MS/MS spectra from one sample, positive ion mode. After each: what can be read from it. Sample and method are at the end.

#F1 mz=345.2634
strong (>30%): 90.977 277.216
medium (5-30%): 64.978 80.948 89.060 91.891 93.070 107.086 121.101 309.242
Tentative composition C19H37O5+. Some main peaks are unassigned, so the spectrum may be mixed. RT = 5.0 min

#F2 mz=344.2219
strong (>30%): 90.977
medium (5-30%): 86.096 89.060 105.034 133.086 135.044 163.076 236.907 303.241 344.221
Composition C21H30NO3+; not identified further. A better scan would help confirm this. Some main peaks are unassigned, so the spectrum may be mixed. RT = 5.7 min

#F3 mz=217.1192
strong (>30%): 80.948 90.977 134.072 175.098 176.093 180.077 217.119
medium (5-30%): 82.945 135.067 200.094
Tentative composition C10H13N6+. This spectrum alone may not be enough to confirm it. RT = 7.4 min.
Annotated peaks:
217.119 = C10H13N6+ precursor
200.094 = C10H10N5+ (NH3 lost)
176.093 = C8H10N5+ (C2H3N lost)
175.098 = C9H11N4+ (CH2N2 lost)
135.067 = C6H7N4+ (C4H6N2 lost)
134.072 = C7H8N3+ (C3H5N3 lost)

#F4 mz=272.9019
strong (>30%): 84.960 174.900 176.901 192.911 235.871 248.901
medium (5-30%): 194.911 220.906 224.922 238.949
Reads as inorganic or metal-containing ion. RT = 8.4 min

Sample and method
Organism or sample type: Homo sapiens
Mass spectrometer: Q Exactive
Preparation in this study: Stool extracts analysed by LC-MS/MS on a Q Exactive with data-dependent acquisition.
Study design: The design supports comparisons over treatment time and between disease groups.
Time: week 14
Clinical group: Crohn's disease
Material: feces
Project: Untargeted Metabolomics Samples UCSD
